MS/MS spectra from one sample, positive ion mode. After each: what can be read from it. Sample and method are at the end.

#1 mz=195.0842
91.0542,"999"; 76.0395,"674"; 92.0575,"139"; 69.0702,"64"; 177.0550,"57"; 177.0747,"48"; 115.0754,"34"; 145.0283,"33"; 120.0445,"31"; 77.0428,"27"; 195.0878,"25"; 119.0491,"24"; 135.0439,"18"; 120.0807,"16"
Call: Small ions: 91.0542 C7H7+, 76.0395 C2H6NO2+, 69.0702 C5H9+. Often a marker: 91.0542 (benzyl or tropylium); isomers are possible. Formula: undetermined. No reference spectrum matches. Eluted at 1.9 min.

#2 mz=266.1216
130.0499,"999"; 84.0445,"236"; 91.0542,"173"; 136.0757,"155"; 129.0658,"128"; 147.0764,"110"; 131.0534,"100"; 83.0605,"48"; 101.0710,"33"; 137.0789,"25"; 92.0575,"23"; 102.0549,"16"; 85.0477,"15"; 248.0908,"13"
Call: [M+H]+ of C13H16N2O4, probably Phenylacetylglutamine, NC(=O)CCC(NC(=O)Cc1ccccc1)C(=O)O. Likely class: Carboxylic acids and derivatives. The selected precursor is its M+1 isotope peak. Confidence 0.85. Eluted at 1.9 min.

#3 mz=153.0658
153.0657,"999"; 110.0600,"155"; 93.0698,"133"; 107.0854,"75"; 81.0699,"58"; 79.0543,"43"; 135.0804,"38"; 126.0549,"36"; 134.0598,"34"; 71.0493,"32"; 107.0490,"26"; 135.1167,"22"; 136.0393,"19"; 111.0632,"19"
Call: [M+H]+ of C7H8N2O2; probably N1-Methyl-2-pyridone-5-carboxamide, Cn1cc(C(N)=O)ccc1=O or a near isomer. Eluted at 1.8 min.

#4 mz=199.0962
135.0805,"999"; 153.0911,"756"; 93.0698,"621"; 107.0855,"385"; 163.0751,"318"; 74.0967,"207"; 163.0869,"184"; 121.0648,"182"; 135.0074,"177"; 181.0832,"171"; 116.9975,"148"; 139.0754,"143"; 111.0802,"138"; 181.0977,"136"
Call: Ion C10H15O4+, likely [M+H]+ of C10H14O4; structure open. Confidence 0.87. Eluted at 1.8 min.
Annotated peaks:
93.0698 C7H9+
107.0855 C8H11+ (loss of C2H4O4)
111.0802 C7H11O+ (loss of C3H4O3)
121.0648 C8H9O+ (loss of C2H6O3)
135.0805 C9H11O+ (loss of CH2O2 + H2O)
139.0754 C8H11O2+ (loss of C2H4O2)
153.0911 C9H13O2+ (loss of CH2O2)
163.0751 C10H11O2+ (loss of 2 H2O)

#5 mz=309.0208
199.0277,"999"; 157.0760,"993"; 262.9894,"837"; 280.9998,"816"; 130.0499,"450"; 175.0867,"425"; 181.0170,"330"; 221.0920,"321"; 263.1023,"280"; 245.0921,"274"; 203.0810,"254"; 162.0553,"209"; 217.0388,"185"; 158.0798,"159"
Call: Reads as calcium adduct ion (CaC11H13N2O4S+). Confidence 0.55. Eluted at 1.9 min.

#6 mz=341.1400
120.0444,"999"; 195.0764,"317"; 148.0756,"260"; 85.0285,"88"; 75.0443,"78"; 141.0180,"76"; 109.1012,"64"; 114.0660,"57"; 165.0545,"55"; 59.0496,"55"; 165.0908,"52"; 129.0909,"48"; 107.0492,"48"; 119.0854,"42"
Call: Small ions: 114.0660 C4H8N3O+, 109.1012 C8H13+, 85.0285 C4H5O2+, 75.0443 C3H7O2+, 59.0496 C3H7O+. Formula: undetermined. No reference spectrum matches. Eluted at 1.9 min.

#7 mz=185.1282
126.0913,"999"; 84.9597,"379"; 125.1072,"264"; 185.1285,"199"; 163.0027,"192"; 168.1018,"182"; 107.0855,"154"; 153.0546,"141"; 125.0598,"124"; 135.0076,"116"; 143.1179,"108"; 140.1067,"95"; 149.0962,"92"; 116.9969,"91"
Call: Composition C9H17N2O2+; not identified further. A better scan would help confirm this. Confidence 0.96. Eluted at 1.8 min.
Annotated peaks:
107.0855 C8H11+ (loss of CH6N2O2)
125.0598 C7H9O2+ (loss of C2H8N2)
125.1072 C7H13N2+ (loss of C2H4O2)
126.0913 C7H12NO+ (loss of C2H5NO)
140.1067 C8H14NO+ (loss of CH3NO)
143.1179 C7H15N2O+ (loss of C2H2O)
168.1018 C9H14NO2+ (loss of NH3)
185.1285 C9H17N2O2+ precursor

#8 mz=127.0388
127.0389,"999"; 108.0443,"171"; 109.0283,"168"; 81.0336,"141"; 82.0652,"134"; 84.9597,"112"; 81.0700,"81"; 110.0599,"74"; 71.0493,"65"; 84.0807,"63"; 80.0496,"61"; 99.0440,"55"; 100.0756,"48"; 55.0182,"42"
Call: Neutral losses: H2O to 109.0283, CO to 99.0440, CH2O2 to 81.0336. Small ions: 109.0283 C6H5O2+, 99.0440 C5H7O2+, 81.0336 C5H5O+, 71.0493 C4H7O+, 55.0182 C3H3O+. Formula: undetermined. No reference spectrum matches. Eluted at 1.8 min.

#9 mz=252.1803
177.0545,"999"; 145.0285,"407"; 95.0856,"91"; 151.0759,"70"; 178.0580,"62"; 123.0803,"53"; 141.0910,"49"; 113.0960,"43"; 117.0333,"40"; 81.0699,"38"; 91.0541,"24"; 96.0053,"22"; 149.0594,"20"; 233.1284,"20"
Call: Ion formula probably C11H26NO5+. Another ion of the same compound would help confirm this. Much of the strong signal is not assigned to this ion. Eluted at 1.8 min.

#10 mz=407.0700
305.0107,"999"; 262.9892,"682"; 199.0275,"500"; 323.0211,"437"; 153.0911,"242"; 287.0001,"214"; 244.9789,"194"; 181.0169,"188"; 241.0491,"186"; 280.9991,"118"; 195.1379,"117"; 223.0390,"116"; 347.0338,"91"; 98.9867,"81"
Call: Formula: undetermined. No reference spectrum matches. Eluted at 1.8 min.

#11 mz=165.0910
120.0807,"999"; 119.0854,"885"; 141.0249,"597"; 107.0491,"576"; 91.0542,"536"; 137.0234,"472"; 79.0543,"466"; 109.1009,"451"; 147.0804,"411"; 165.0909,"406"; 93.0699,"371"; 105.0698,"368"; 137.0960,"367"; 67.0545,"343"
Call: Neutral losses: H2O to 147.0804, CO to 137.0960, CH2O2 to 119.0854, C2H4O2 to 105.0698. Small ions: 137.0960 C9H13O+, 120.0807 C8H10N+, 119.0854 C9H11+, 109.1009 C8H13+, 107.0491 C7H7O+, 105.0698 C8H9+, 93.0699 C7H9+, 91.0542 C7H7+, 79.0543 C6H7+, 67.0545 C5H7+. Often a marker: 120.0807 (phenylalanine immonium), 91.0542 (benzyl or tropylium); isomers are possible. Formula: undetermined. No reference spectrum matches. Eluted at 1.9 min.

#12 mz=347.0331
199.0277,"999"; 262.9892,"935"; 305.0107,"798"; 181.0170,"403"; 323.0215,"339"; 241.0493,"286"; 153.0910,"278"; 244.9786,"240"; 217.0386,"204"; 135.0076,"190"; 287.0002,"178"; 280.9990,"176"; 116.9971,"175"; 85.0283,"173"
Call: Small ions: 85.0283 C4H5O2+. Formula: undetermined. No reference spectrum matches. Eluted at 1.8 min.

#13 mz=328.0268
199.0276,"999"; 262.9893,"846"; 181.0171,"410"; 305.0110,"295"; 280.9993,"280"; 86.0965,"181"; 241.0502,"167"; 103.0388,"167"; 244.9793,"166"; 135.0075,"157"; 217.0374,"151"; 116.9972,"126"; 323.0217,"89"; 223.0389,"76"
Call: Reads as metal adduct ion. Confidence 0.59. Eluted at 1.8 min.

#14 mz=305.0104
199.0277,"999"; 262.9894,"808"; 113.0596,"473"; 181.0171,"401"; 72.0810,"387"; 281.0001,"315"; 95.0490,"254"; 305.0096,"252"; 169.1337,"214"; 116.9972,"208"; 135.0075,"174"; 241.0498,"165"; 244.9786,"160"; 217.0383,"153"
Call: Small ions: 95.0490 C6H7O+, 72.0810 C4H10N+. Candidate ion formulas, none certain: C9H10ClN4O4S+ (score 0.39, explains 82%). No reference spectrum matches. Eluted at 1.8 min.

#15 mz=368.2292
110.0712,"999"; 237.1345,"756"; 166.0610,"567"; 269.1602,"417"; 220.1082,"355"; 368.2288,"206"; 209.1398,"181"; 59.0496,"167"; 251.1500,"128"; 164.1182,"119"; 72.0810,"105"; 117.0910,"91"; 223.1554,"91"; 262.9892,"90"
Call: [M+H]+ of C17H29N5O4; a weak lead is CC(C)CC(NC(=O)C(Cc1cnc[nH]1)NC(=O)C(N)C(C)C)C(=O)O or something close to it. Likely class: Polypeptides. Confidence 0.52. Eluted at 1.8 min.
Possible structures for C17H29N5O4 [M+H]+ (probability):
CCC(C)C(NC(=O)C(Cc1cnc[nH]1)NC(=O)C(N)C(C)C)C(=O)O (12%)
CC(C)CC(NC(=O)C(Cc1cnc[nH]1)NC(=O)C(N)C(C)C)C(=O)O (12%)
none of these (76%)
Annotated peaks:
59.0496 C3H7O+
72.0810 C4H10N+
110.0712 C5H8N3+
117.0910 C6H13O2+
164.1182 C9H14N3+
166.0610 C7H8N3O2+
209.1398 C10H17N4O+
220.1082 C11H14N3O2+
223.1554 C11H19N4O+
237.1345 C11H17N4O2+
251.1500 C12H19N4O2+
269.1602 C12H21N4O3+ (loss of C5H9NO)
368.2288 C17H30N5O4+ precursor

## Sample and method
Organism: Homo sapiens
Acquired on: Q Exactive
Preparation in this study: Urine analyzed by C18 reversed-phase UHPLC on a Q Exactive mass spectrometer in positive ionization mode.
Clinical group: healthy
Method: C18 RP-UHPLC positive mode, Q Exactive
Material: urine
Project: SEED Grants - - Urine
